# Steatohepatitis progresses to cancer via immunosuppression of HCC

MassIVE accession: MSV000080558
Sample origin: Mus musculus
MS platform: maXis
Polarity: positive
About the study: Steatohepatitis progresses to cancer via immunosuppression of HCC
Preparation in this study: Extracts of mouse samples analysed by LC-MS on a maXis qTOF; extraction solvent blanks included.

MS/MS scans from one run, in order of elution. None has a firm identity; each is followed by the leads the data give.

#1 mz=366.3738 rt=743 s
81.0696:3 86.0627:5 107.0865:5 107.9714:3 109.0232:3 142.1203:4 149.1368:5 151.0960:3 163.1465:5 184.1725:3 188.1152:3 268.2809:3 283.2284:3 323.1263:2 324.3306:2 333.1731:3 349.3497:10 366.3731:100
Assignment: Tentative composition C24H48NO+.

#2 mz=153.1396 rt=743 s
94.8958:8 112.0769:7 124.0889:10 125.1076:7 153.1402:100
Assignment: Tentative composition C9H17N2+.

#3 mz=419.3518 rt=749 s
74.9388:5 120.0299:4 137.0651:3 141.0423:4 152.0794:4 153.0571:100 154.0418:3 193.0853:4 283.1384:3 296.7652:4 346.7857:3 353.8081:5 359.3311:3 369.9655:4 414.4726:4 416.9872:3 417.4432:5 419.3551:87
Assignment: Tentative composition C27H47O3+. Some main peaks are unassigned, so the spectrum may be mixed.

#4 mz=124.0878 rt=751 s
82.0291:1 83.0616:2[C4H7N2+ (loss of C2H3N)] 84.0544:1[C3H6N3+ (loss of C3H4)] 98.9606:1 124.0878:100[precursor]
Assignment: Tentative composition C6H10N3+. Confidence 0.54.

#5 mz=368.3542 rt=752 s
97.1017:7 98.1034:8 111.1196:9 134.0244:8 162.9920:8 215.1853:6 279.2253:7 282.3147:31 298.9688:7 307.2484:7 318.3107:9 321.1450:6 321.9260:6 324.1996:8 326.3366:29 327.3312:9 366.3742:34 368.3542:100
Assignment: Tentative composition C23H46NO2+. A better scan would help confirm this.

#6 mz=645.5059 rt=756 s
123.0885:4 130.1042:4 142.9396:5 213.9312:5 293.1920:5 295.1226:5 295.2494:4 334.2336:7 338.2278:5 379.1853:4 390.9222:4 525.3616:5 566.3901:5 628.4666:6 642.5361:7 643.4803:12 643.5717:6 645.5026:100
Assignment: Tentative composition C40H69O6+. A better scan would help confirm this.

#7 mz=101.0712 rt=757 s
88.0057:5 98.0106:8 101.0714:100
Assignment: Tentative composition C4H9N2O+. A better scan would help confirm this.

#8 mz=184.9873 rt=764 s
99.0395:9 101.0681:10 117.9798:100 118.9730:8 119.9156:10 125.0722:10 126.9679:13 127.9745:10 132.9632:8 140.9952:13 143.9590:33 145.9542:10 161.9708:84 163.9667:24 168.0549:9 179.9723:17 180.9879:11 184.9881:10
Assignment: Reads as inorganic or metal-containing ion. Confidence 0.80.

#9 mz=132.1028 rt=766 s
81.8946:3 82.0929:3 86.0958:91[C5H12N+ (loss of CH2O2)] 97.0073:2 111.0196:2 120.0266:2 121.0302:7 132.1025:100[precursor]
Assignment: Tentatively Leucine, CC(C)CC(N)C(=O)O or a related isomer (C6H13NO2, [M+H]+). A better scan would help confirm this. Confidence 0.67.
Ranked candidates for C6H13NO2 [M+H]+: Leucine, CC(C)CC(N)C(=O)O 67%; Isoleucine, CCC(C)C(N)C(=O)O 4%; other 29%

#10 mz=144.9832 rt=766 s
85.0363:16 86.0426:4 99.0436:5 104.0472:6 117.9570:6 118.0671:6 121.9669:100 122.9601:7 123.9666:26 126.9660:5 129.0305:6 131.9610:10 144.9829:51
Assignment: Tentative composition C5H2N2NaS+. A better scan would help confirm this. Some main peaks are unassigned, so the spectrum may be mixed.

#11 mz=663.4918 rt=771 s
151.1484:2[C11H19+] 167.0611:2 219.1399:2[C14H19O2+] 247.0938:2 334.2350:3 335.2203:2[C20H31O4+] 421.2706:6[C21H42O6P+] 523.4725:19[C33H63O4+] 524.4835:6 525.4844:2 525.8898:3 558.4181:2 576.4578:5 643.3674:2 645.4739:3 661.4338:3 661.4880:2 663.4896:100[precursor]
Assignment: Tentative composition C36H72O8P+. A better scan would help confirm this. Confidence 0.75.
Ranked candidates for C36H71O8P [M+H]+: CCCCCCCCCCCCCCC(=O)OCC(COP(=O)(O)OCCC)OC(=O)CCCCCCCCCCCCCC 28%; CCCCCCCCCCCCCCCC(=O)OCC(COP(=O)(O)OCCC)OC(=O)CCCCCCCCCCCCC 23%; other 49%

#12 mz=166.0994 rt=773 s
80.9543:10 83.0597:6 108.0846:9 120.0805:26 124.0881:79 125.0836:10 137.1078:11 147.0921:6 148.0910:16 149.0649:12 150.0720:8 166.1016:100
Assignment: Neutral losses: C2H2O to 124.0881.

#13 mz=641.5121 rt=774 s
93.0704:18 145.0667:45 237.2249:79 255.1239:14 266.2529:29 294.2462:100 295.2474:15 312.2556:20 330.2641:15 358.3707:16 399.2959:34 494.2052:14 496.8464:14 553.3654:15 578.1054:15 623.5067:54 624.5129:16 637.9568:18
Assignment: Tentative composition C36H69N2O7+. Some main peaks are unassigned, so the spectrum may be mixed.

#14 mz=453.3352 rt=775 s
109.1022:1 187.0389:48[C11H7O3+] 188.0421:4 205.0485:3 206.0530:1 228.0699:1 354.1693:3 367.6788:1 450.3393:1 450.4346:1 453.3342:100[precursor]
Assignment: Tentative composition C30H45O3+. A better scan would help confirm this. Confidence 0.70.

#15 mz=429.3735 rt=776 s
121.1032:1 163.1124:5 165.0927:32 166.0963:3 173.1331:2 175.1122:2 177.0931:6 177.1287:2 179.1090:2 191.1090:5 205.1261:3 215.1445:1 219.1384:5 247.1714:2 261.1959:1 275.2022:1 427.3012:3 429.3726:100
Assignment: The ion is C29H49O2+. A better scan would help confirm this.

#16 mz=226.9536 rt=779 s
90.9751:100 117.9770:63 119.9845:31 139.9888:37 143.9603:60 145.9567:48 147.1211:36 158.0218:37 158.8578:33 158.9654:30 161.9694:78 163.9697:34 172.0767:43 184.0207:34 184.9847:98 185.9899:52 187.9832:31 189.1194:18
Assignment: Reads as inorganic or metal-containing ion. A better scan would help confirm this. Confidence 0.76.

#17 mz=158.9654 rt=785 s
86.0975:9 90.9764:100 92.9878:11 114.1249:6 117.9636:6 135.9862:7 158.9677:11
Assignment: Reads as inorganic or metal-containing ion. Confidence 0.80.

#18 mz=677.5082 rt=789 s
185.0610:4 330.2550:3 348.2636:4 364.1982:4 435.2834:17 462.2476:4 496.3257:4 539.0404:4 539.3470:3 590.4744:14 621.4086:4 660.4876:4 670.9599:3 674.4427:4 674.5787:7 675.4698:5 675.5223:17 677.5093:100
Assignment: The ion is C37H70N2NaO7+. A better scan would help confirm this.

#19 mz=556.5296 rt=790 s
93.0697:3[C7H9+] 97.1027:5[C7H13+] 109.0959:3 111.0802:4[C7H11O+] 254.2958:4 266.2878:11 284.2977:14 302.3069:8[C18H40NO2+] 326.3097:4 493.5764:3 497.3557:10 520.5060:16[C34H66NO2+ (loss of 2 H2O)] 536.4904:4 538.5236:48[C34H68NO3+ (loss of H2O)] 539.5311:16 540.5178:4 554.5132:5 556.5327:100[precursor]
Assignment: Tentatively the lipid Cer 34:0;O3 (C34H69NO4, [M+H]+). Confidence 0.58.

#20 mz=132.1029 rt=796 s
86.0714:2 86.0964:72[C5H12N+ (loss of CH2O2)] 87.0977:2 97.0080:6 102.8655:3 111.0200:2 120.0212:3 121.9520:4 132.1026:100[precursor]
Assignment: C6H14NO2+; most likely C6H13NO2 as [M+H]+. No structure assigned. A better scan would help confirm this. Confidence 0.93.
Ranked candidates for C6H13NO2 [M+H]+: Leucine, CC(C)CC(N)C(=O)O 47%; Isoleucine, CCC(C)C(N)C(=O)O 6%; other 47%

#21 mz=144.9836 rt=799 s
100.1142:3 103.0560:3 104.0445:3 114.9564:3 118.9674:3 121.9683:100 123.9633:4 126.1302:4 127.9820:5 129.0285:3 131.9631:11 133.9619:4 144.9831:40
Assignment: Reads as inorganic or metal-containing ion. Confidence 0.80.

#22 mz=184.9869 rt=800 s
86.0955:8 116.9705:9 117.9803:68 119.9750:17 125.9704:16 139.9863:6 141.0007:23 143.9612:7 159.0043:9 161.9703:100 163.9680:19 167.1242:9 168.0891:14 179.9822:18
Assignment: Reads as inorganic or metal-containing ion. Confidence 0.80.

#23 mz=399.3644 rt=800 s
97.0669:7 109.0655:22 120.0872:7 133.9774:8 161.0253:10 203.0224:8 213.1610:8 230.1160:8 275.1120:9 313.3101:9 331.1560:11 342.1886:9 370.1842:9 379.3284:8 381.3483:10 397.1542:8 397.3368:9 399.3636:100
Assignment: The ion is C28H47O+. A better scan would help confirm this.

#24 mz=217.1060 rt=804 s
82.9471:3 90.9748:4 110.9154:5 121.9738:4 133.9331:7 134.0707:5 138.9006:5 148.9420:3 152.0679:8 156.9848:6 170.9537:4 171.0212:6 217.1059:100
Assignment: Reads as inorganic or metal-containing ion. A better scan would help confirm this. Confidence 0.77.

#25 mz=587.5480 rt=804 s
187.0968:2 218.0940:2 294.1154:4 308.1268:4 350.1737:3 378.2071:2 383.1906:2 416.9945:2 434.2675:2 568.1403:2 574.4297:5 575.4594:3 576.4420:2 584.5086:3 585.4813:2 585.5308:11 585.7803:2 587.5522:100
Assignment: The ion is C36H72N2NaO2+. This ion alone may not settle the call.
